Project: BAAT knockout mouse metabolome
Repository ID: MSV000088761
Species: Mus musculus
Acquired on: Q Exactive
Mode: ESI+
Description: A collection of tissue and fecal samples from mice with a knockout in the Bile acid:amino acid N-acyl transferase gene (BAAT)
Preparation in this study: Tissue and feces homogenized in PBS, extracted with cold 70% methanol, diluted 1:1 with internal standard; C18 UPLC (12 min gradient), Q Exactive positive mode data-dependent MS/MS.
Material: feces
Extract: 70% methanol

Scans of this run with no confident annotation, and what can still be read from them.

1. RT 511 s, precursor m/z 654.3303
637.3045 100 C33H51O8P2+ (loss of NH3)
581.2435 45 C29H43O8P2+ (loss of C4H11N)
57.0701 37 C4H9+
337.0239 35 C11H15O8P2+
83.0490 35 C5H7O+
147.1167 27 C11H15+
525.1798 18 C25H35O8P2+
393.0840 10
227.0471 8 C10H12O4P+
67.0542 8 C5H7+
383.7100 8
141.0697 8 C11H9+
472.1974 7
105.0695 7 C8H9+
451.2166 7 C24H37O4P2+
81.0697 6 C6H9+
Interpretation: Ion C33H54NO8P2+, likely [M+NH4]+ of C33H50O8P2; structure open.
Structure candidates for C33H50O8P2 [M+NH4]+, most likely first: CC(C)(C)c1ccc(OP2(=O)OCC3(CO2)COP(=O)(Oc2ccc(C(C)(C)C)cc2C(C)(C)C)OC3)c(C(C)(C)C)c1: 0.51 | none of these: 0.49

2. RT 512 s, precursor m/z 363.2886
363.2884 100 C23H39O3+ (precursor)
179.1429 75 C12H19O+
123.0804 41 C8H11O+
109.0647 14 C7H9O+
81.0698 12 C6H9+
95.0856 9 C7H11+
69.0699 6 C5H9+
67.0542 5 C5H7+
57.0700 5 C4H9+
107.0855 5 C8H11+
93.0697 5 C7H9+
79.0542 4 C6H7+
71.0854 4 C5H11+
119.0854 4 C9H11+
137.0962 4 C9H13O+
133.1008 4 C10H13+
55.0546 4 C4H7+
307.2257 3 C19H31O3+ (loss of C4H8)
Interpretation: Tentatively methyl 11-(3,4-dimethyl-5-pentylfuran-2-yl)undec-10-enoate, CCCCCc1oc(C=CCCCCCCCCC(=O)OC)c(C)c1C or a related isomer (C23H38O3, [M+H]+).
Structure candidates for C23H38O3 [M+H]+, most likely first: methyl 11-(3,4-dimethyl-5-pentylfuran-2-yl)undec-10-enoate, CCCCCc1oc(C=CCCCCCCCCC(=O)OC)c(C)c1C: 0.58 | none of these: 0.42

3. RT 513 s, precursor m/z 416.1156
398.1053 100 C15H21NNaO10+ (loss of H2O)
416.1151 81 C15H23NNaO11+ (precursor)
119.0853 33 C9H11+
295.0787 16 C12H16NaO7+
380.0945 11
91.0608 10
227.0516 9 C8H12NaO6+
328.1011 9
95.0857 7 C7H11+
356.0965 7 C15H18NO9+ (loss of H5NaO2)
81.0699 7 C6H9+
276.0836 6 C12H15NNaO5+
211.0357 6
134.0604 6 C8H8NO+
98.0286 6
289.8655 5
81.9323 5
79.9136 5
Interpretation: Tentatively CC(=O)NC1C(O)CC(O)(C(=O)O)OC1C(OC(C)=O)C(O)COC(C)=O or a related isomer (C15H23NO11, [M+Na]+). Another ion of the same compound would help confirm this.

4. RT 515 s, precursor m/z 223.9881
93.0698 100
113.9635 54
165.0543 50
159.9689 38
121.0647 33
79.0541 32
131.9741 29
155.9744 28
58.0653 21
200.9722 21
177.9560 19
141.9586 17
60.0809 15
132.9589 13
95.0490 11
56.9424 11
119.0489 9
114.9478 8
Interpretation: Reads as inorganic or metal-containing ion.

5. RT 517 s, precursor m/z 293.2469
67.0542 100 C5H7+
81.0698 99 C6H9+
95.0854 94 C7H11+
109.1011 36 C8H13+
101.0596 30 C5H9O2+
293.2461 21 C19H33O2+ (precursor)
123.1167 19 C9H15+
93.0697 17 C7H9+
79.0542 17 C6H7+
55.0544 16 C4H7+
107.0851 12 C8H11+
69.0698 12 C5H9+
83.0854 12 C6H11+
121.1009 12 C9H13+
137.1324 10 C10H17+
135.1160 10 C10H15+
149.1323 10 C11H17+
95.0491 9 C6H7O+
Interpretation: Tentatively the lipid FA 18:3 methyl ester (C19H32O2, [M+H]+).

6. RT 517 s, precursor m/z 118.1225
118.1225 100 C6H16NO+ (precursor)
100.1119 39 C6H14N+ (loss of H2O)
72.0807 21 C4H10N+ (loss of C2H6O)
59.0731 12
58.0653 8 C3H8N+ (loss of C3H8O)
74.0964 6 C4H12N+ (loss of C2H4O)
95.0490 3
55.0544 1
58.0677 1
Interpretation: [M+H]+ of C6H15NO, probably N,N-Diethylethanolamine, CCN(CC)CCO.
Structure candidates for C6H15NO [M+H]+, most likely first: N,N-Diethylethanolamine, CCN(CC)CCO: 0.88 | none of these: 0.12

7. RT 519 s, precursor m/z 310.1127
277.2156 100
81.0334 62 C5H5O+
278.2194 55
81.0698 52 C6H9+
67.0542 52 C5H7+
151.1117 50 C10H15O+
93.0697 42 C7H9+
79.0541 39 C6H7+
95.0490 38 C6H7O+
55.0544 35 C4H7+
69.0699 33 C5H9+
107.0855 30 C8H11+
95.0854 27 C7H11+
105.0699 19 C8H9+
109.1009 19 C8H13+
83.0489 17 C5H7O+
133.1013 16 C10H13+
274.0914 15 C11H16NO7+ (loss of 2 H2O)
Interpretation: Composition C11H20NO9+; not identified further. A better scan would help confirm this.

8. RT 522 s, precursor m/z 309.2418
277.2156 100 C18H29O2+ (loss of CH4O)
81.0334 44 C5H5O+
67.0542 40 C5H7+
81.0697 38 C6H9+
151.1115 33 C10H15O+
93.0697 32 C7H9+
69.0698 30 C5H9+
95.0490 29 C6H7O+
79.0541 27 C6H7+
55.0544 22 C4H7+
95.0853 19 C7H11+
107.0854 18 C8H11+
105.0697 15 C8H9+
109.1010 14 C8H13+
179.1430 13 C12H19O+
133.1012 13 C10H13+
83.0490 12 C5H7O+
59.0492 11 C3H7O+
Interpretation: Tentatively the lipid FA 18:3;O methyl ester (C19H32O3, [M+H]+).

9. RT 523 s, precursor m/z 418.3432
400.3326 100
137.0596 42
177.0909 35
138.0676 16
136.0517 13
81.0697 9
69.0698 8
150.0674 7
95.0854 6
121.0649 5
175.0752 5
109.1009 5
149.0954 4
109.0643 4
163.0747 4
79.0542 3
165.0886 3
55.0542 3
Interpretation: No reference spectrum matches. Formula candidates: C25H44N3O2+, score 0.62. If right, neutral C25H43N3O2, [M+H]+. Under C25H44N3O2+: fragments: 400.3326 C25H42N3O+, 177.0909 C11H13O2+, 175.0752 C11H11O2+, 137.0596 C8H9O2+, 121.0649 C8H9O+, 109.1009 C8H13+, 95.0854 C7H11+, 81.0697 C6H9+, 69.0698 C5H9+. Losses from the precursor: H2O to 400.3326.

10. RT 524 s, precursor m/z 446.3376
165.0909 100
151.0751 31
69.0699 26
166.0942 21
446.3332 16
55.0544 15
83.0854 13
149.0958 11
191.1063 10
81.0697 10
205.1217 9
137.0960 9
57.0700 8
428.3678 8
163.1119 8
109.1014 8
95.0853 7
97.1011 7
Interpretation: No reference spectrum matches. Formula candidates: C24H49NO4P+, score 0.13. Small ions: 163.1119 C11H15O+, 149.0958 C10H13O+, 137.0960 C9H13O+, 109.1014 C8H13+, 97.1011 C7H13+, 95.0853 C7H11+, 83.0854 C6H11+, 81.0697 C6H9+, 69.0699 C5H9+, 57.0700 C4H9+, 55.0544 C4H7+.

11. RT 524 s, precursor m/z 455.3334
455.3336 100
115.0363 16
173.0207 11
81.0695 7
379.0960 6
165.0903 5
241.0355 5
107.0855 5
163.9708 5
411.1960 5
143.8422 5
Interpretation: Ion formula probably C24H48NaO6+.

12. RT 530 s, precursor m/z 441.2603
98.9840 100 H4O4P+
155.0102 93 C3H8O5P+
229.0465 19 C6H14O7P+
173.0208 17 C3H10O6P+
69.0698 17 C5H9+
95.0856 17 C7H11+
81.0697 13 C6H9+
83.0853 13 C6H11+
57.0336 13 C3H5O+
151.0752 12 C9H11O2+
109.1011 10 C8H13+
57.0701 8 C4H9+
67.0542 8 C5H7+
55.0544 8 C4H7+
97.1010 7 C7H13+
121.1013 7 C9H13+
107.0851 7 C8H11+
111.1167 7 C8H15+
Interpretation: Tentatively the lipid LPG O-14:1 (C20H41O8P, [M+H]+).

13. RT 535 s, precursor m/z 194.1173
194.1173 100 C11H16NO2+ (precursor)
135.0438 85 C8H7O2+ (loss of C3H9N)
58.0653 23 C3H8N+
107.0490 16 C7H7O+ (loss of C4H9NO)
149.0595 10 C9H9O2+ (loss of C2H7N)
59.0493 7 C3H7O+
64.0177 5 C4H2N+
118.9406 5
Interpretation: Tentatively (4-carboxyphenyl)methyl-trimethylazanium, C[N+](C)(C)Cc1ccc(C(=O)O)cc1 (C11H16NO2, [M]+).
Structure candidates for C11H16NO2 [M]+, most likely first: (4-carboxyphenyl)methyl-trimethylazanium, C[N+](C)(C)Cc1ccc(C(=O)O)cc1: 0.56 | (3-carboxyphenyl)methyl-trimethylazanium, C[N+](C)(C)Cc1cccc(C(=O)O)c1: 0.06 | none of these: 0.38

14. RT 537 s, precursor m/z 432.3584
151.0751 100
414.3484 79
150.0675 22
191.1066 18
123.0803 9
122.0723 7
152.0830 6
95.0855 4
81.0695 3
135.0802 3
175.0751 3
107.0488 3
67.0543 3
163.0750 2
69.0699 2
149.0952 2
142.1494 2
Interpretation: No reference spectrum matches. Formula candidates: C26H46N3O2+, score 0.84. If right, neutral C26H45N3O2, [M+H]+. Under C26H46N3O2+: main product ions: 414.3484 C26H44N3O+, 191.1066 C12H15O2+, 151.0751 C9H11O2+, 123.0803 C8H11O+, 95.0855 C7H11+. Losses from the precursor: H2O to 414.3484.

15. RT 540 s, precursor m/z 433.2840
433.2839 100 C28H37N2O2+ (precursor)
216.1394 33
188.1074 31 C12H14NO+
375.2064 25 C24H27N2O2+ (loss of C4H10)
203.1177 18 C12H15N2O+
231.1484 17 C14H19N2O+
151.0753 14 C9H11O2+
377.2216 14 C24H29N2O2+ (loss of C4H8)
333.1591 8 C21H21N2O2+
173.0832 7 C11H11NO+•
414.3488 6
214.1220 6 C14H16NO+
415.3518 6
347.1742 6 C22H23N2O2+ (loss of C6H14)
202.1225 6 C13H16NO+
418.2571 6
187.0991 5 C12H13NO+•
416.2583 5 C28H34NO2+ (loss of NH3)
Interpretation: Composition C28H37N2O2+; not identified further.

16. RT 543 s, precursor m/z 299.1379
299.1378 100 C17H19N2O3+ (precursor)
225.1020 26 C14H13N2O+ (loss of C3H6O2)
239.1172 18 C15H15N2O+ (loss of C2H4O2)
211.1229 16 C14H15N2+ (loss of C3H4O3)
271.1433 14 C16H19N2O2+ (loss of CO)
198.1146 8 C13H14N2+•
196.0986 7 C13H12N2+•
81.0188 5
Interpretation: Ion C17H19N2O3+, likely [M+H]+ of C17H18N2O3; structure open. A better scan would help confirm this.

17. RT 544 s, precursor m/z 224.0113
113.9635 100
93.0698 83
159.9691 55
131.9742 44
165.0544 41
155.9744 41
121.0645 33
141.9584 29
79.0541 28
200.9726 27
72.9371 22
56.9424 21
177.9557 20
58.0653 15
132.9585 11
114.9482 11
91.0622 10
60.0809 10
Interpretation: Reads as inorganic or metal-containing ion. A better scan would help confirm this.

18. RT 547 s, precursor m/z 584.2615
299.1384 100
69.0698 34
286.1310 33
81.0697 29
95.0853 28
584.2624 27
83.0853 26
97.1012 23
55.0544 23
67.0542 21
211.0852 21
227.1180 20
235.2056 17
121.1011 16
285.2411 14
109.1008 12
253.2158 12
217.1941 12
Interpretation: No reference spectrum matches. No confident formula. Small ions: 121.1011 C9H13+, 109.1008 C8H13+, 97.1012 C7H13+, 95.0853 C7H11+, 83.0853 C6H11+, 81.0697 C6H9+, 69.0698 C5H9+, 67.0542 C5H7+, 55.0544 C4H7+.

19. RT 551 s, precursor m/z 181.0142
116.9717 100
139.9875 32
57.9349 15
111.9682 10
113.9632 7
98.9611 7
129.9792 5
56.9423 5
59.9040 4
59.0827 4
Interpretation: Reads as inorganic or metal-containing ion.

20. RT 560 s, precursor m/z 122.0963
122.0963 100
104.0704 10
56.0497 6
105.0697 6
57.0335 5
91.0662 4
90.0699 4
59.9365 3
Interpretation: Composition C8H12N+; not identified further.

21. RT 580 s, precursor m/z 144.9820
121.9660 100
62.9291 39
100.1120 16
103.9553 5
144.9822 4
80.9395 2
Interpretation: Reads as inorganic or metal-containing ion.

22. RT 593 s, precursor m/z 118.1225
118.1225 100 C6H16NO+ (precursor)
100.1119 42 C6H14N+ (loss of H2O)
72.0807 19 C4H10N+ (loss of C2H6O)
74.0962 4 C4H12N+ (loss of C2H4O)
58.0652 4 C3H8N+ (loss of C3H8O)
73.0648 3 C4H9O+ (loss of C2H7N)
55.0543 3 C4H7+ (loss of C2H9NO)
67.0935 2
90.0916 2
99.0378 1
51.0382 1
Interpretation: [M+H]+ of C6H15NO, probably N,N-Diethylethanolamine, CCN(CC)CCO. Likely class: Organonitrogen compounds.
Structure candidates for C6H15NO [M+H]+, most likely first: N,N-Diethylethanolamine, CCN(CC)CCO: 0.88 | none of these: 0.12
